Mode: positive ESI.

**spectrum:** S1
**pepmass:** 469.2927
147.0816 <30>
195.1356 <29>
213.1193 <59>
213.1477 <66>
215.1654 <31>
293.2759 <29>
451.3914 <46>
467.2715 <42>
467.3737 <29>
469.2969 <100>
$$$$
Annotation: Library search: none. Formula: undetermined. Observed at 8.4 min.

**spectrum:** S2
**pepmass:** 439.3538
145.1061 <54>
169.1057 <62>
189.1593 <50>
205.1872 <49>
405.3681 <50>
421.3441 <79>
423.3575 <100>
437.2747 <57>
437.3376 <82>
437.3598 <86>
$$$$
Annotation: Ion formula probably C30H47O2+. Some main peaks are unassigned, so the spectrum may be mixed. Observed at 8.4 min.

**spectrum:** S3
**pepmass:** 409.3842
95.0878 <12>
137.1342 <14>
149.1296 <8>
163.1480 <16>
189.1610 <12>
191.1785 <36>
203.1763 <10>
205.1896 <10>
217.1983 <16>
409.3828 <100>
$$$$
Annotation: Ion formula probably C30H49+. A better scan would help confirm this. Observed at 8.4 min.

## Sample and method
Source given for the study: environmental samples
Acquired on: maXis
Study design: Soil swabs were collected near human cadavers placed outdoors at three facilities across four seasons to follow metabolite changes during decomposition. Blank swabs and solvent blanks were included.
Run details: treatment: cadaver decomposition; material: soil swab near human cadaver; setting: temperate forest facility; method: reverse phase C18, positive ESI, maXis II
Title: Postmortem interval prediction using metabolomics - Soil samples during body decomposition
